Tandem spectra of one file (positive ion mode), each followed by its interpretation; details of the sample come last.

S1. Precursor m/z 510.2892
(510.2874, 100) (C27H44NO6S+ (precursor))
(430.3335, 100) (C27H44NO3+ (SO3 lost))
(412.3211, 72) (C27H42NO2+ (H2O4S lost))
(413.3256, 35)
(431.3329, 28)
(120.0827, 15)
(416.3548, 15)
(129.1014, 14)
(414.3335, 12)
(432.3438, 11)
(136.0773, 9)
(434.3591, 8)
(86.0981, 8)
(159.0919, 6)
(215.1449, 5) (C15H19O+)
(84.0826, 5)
(199.1793, 5)
(213.1255, 5)
Result: Best ion formula, uncertain: C27H44NO6S+. This scan alone may not settle the call. RT 232 s.

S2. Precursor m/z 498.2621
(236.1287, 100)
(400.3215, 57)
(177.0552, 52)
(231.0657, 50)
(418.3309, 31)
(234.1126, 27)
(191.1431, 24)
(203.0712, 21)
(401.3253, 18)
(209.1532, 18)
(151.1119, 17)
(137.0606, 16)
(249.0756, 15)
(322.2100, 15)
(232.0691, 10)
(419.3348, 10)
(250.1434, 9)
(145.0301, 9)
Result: No confident match or formula. RT 235 s.

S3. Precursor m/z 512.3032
(414.3380, 100) (C27H44NO2+ (H2O4S lost))
(512.3043, 83) (C27H46NO6S+ (precursor))
(432.3473, 58) (C27H46NO3+ (SO3 lost))
(510.2883, 32)
(412.3214, 32) (C27H42NO2+ (H4O4S lost))
(415.3417, 28)
(433.3517, 18)
(430.3317, 17) (C27H44NO3+ (H2O3S lost))
(413.3257, 10)
(431.3389, 8)
(231.0644, 5)
Result: Ion C27H46NO6S+, likely [M+H]+ of C27H45NO6S; structure open. Class: Steroids and steroid derivatives. RT 235 s.

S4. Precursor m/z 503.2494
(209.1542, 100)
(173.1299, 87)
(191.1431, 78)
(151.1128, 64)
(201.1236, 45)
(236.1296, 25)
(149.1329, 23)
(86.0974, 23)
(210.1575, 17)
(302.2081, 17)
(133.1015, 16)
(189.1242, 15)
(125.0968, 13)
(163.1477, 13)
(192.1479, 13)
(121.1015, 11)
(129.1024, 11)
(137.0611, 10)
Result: Low-mass fragments fit 151.1128 C10H15O+, 149.1329 C11H17+, 133.1015 C10H13+, 125.0968 C8H13O+, 121.1015 C9H13+, 86.0974 C5H12N+. Possible markers: 86.0974 (leucine or isoleucine immonium). RT 236 s.

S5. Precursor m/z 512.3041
(414.3372, 100) (C27H44NO2+ (H2O4S lost))
(512.3040, 72) (C27H46NO6S+ (precursor))
(432.3476, 61) (C27H46NO3+ (SO3 lost))
(415.3407, 34)
(412.3217, 27) (C27H42NO2+ (H4O4S lost))
(433.3511, 21)
(510.2888, 21)
(430.3320, 15) (C27H44NO3+ (H2O3S lost))
(413.3251, 8)
(416.3433, 6)
(431.3365, 4)
Result: Ion C27H46NO6S+, likely [M+H]+ of C27H45NO6S; structure open. Class: Steroids and steroid derivatives. RT 236 s.

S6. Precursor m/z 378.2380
(120.0809, 100) (C8H10N+)
(219.1493, 17) (C13H19N2O+)
(279.1708, 14) (C15H23N2O3+ (C5H9NO lost))
(86.0979, 12)
(121.0856, 10)
(185.1660, 8) (C10H21N2O+)
(217.1371, 7)
(172.1155, 6)
(72.0812, 5) (C4H10N+)
(110.0675, 4)
Result: Ion C20H32N3O4+, likely [M+H]+ of C20H31N3O4; structure open. RT 237 s.
Candidates for C20H31N3O4 [M+H]+, with the chance of each: 5% Phe-Val-Ile, CCC(C)C(NC(=O)C(NC(=O)C(N)Cc1ccccc1)C(C)C)C(=O)O; 5% Phe-Leu-Val, CC(C)CC(NC(=O)C(N)Cc1ccccc1)C(=O)NC(C(=O)O)C(C)C; 4% Phe-Ile-Val, CCC(C)C(NC(=O)C(N)Cc1ccccc1)C(=O)NC(C(=O)O)C(C)C; 86% something else

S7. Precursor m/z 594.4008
(594.4009, 100) (C33H56NO8+ (precursor))
(576.3912, 19) (C33H54NO7+ (H2O lost))
(287.0554, 11) (C15H11O6+)
(577.3936, 8)
(592.3850, 3)
(288.0612, 2)
(578.3944, 1)
(129.1031, 1)
(136.0759, 1) (C8H10NO+)
Result: Ion C33H56NO8+, likely [M+H]+ of C33H55NO8; structure open. Class: Steroids and steroid derivatives. This scan alone may not settle the call. RT 237 s.
Candidates for C33H55NO8 [M+H]+, with the chance of each: 16% CC1CNC2(OC3CC4C5CCC6CC(OC7OC(CO)C(O)C(O)C7O)CCC6(C)C5CCC4(C)C3C2C)C(O)C1 (in silico); 84% something else

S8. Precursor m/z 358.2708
(86.0971, 100) (C5H12N+)
(199.1800, 35)
(245.1846, 35)
(227.1742, 8)
(200.1821, 7)
(132.1012, 6)
(84.0804, 5) (C5H10N+)
(99.0438, 5) (C5H7O2+)
Result: [M+H]+ of C18H35N3O4; a weak lead is Leu-Leu-Ile, CCC(C)C(NC(=O)C(CC(C)C)NC(=O)C(N)CC(C)C)C(=O)O or something close to it. This scan alone may not settle the call. RT 238 s.
Candidates for C18H35N3O4 [M+H]+, with the chance of each: 12% Leu-leu-leu, CC(C)CC(N)C(=O)NC(CC(C)C)C(=O)NC(CC(C)C)C(=O)O; 3% Leu-Leu-Ile, CCC(C)C(NC(=O)C(CC(C)C)NC(=O)C(N)CC(C)C)C(=O)O; 3% Ile-Ile-Ile, CCC(C)C(N)C(=O)NC(C(=O)NC(C(=O)O)C(C)CC)C(C)CC; 82% something else

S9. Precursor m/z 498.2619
(177.0554, 100) (C10H9O3+)
(498.2606, 41) (C27H36N3O6+ (precursor))
(234.1124, 39) (C13H16NO3+)
(322.2129, 27) (C17H28N3O3+)
(120.0820, 21) (C8H10N+)
(235.1185, 19)
(129.1034, 19) (C6H13N2O+)
(133.1009, 16) (C10H13+)
(145.0277, 15)
(418.3327, 15)
(191.1446, 14) (C13H19O+)
(137.0967, 13) (C9H13O+)
(136.0780, 12)
(400.3185, 12)
(173.1337, 10) (C13H17+)
(156.0782, 9) (C6H10N3O2+)
(323.2172, 9)
(110.0725, 9) (C5H8N3+)
Result: Tentatively Di-feruloyl-spermidine, COc1cc(C=CC(=O)NCCCCNCCCNC(=O)C=Cc2ccc(O)c(OC)c2)ccc1O (C27H35N3O6, [M+H]+). RT 238 s.
Candidates for C27H35N3O6 [M+H]+, with the chance of each: 55% Di-feruloyl-spermidine, COc1cc(C=CC(=O)NCCCCNCCCNC(=O)C=Cc2ccc(O)c(OC)c2)ccc1O; 11% COc1cc(C=CC(=O)NCCCCN(CCCN)C(=O)C=Cc2ccc(O)c(OC)c2)ccc1O; 8% COc1cc(C=CC(=O)NCCCN(CCCCN)C(=O)C=Cc2ccc(O)c(OC)c2)ccc1O; 5% COc1cc(C=CC(=O)N(CCCCNCCCN)C(=O)C=Cc2ccc(O)c(OC)c2)ccc1O; 21% something else

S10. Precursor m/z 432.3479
(414.3374, 100) (C27H44NO2+ (H2O lost))
(432.3483, 93) (C27H46NO3+ (precursor))
(415.3409, 34)
(416.3442, 7)
(430.3338, 7)
(120.0814, 7) (C8H10N+)
(129.1020, 5)
(287.1450, 4)
(136.0762, 4) (C8H10NO+)
Result: The ion is C27H46NO3+. This scan alone may not settle the call. RT 243 s.

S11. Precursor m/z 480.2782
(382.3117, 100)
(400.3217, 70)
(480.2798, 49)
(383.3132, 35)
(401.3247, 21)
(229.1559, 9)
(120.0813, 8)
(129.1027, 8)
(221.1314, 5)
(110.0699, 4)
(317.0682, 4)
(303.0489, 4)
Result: Losses from the precursor: SO3 to 400.3217. Low-mass fragments fit 129.1027 C6H13N2O+, 120.0813 C8H10N+. RT 244 s.

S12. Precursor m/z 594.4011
(576.3895, 100) (C33H54NO7+ (H2O lost))
(594.4007, 96) (C33H56NO8+ (precursor))
(577.3936, 35)
(578.3975, 7)
Result: Best ion formula, uncertain: C33H56NO8+. RT 248 s.

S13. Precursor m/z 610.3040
(219.1019, 100) (C13H15O3+)
(171.1038, 24)
(265.1595, 23) (C19H21O+)
(529.2770, 21)
(610.3040, 21) (C35H40N5O5+ (precursor))
(592.2899, 19)
(171.0782, 18)
(86.0980, 17)
(120.0801, 17)
(211.1487, 15) (C16H19+)
(132.0131, 14)
(136.0761, 14) (C8H10NO+)
(528.2690, 14)
(159.0876, 14) (C5H11N4O2+)
(435.2509, 14) (C21H33N5O5+•)
(574.2839, 14) (C35H36N5O3+ (2 H2O lost))
(530.2781, 13) (C30H36N5O4+ (C5H4O lost))
(225.1280, 13) (C16H17O+)
Result: Best ion formula, uncertain: C35H40N5O5+. RT 248 s.

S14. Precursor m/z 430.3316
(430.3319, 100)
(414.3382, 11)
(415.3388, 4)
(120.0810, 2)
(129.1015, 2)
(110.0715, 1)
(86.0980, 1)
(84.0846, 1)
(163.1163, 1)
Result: The ion is C27H44NO3+. May be an in-source fragment. RT 249 s.

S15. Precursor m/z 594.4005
(576.3907, 100) (C33H54NO7+ (H2O lost))
(594.4000, 93) (C33H56NO8+ (precursor))
(289.2168, 39) (C19H29O2+)
(577.3897, 30)
(84.0813, 21) (C5H10N+)
(129.1012, 20)
(86.0979, 16)
(136.0796, 15)
(177.0577, 13) (C13H7N+•)
(578.3873, 9)
(433.3351, 9)
(432.2448, 8)
(271.2077, 8) (C19H27O+)
(120.0810, 8) (C8H10N+)
(576.2989, 8)
(159.0915, 7)
(415.3204, 7) (C27H43O3+)
(431.3154, 7) (C27H43O4+)
Result: Best ion formula, uncertain: C33H56NO8+. RT 250 s.

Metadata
Source given for the study: food metagenome
Acquired on: maXis
Study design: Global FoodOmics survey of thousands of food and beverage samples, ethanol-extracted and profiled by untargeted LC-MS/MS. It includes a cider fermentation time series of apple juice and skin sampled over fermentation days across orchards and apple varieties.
This injection: material: food; method: C18 reverse phase, positive ESI, maXis Impact HD; extract: ethanol-water
Title: GFOP - Food - Plate1-26;28
Tags: Food, Global FoodOmics, GFOP, Beverage
MassIVE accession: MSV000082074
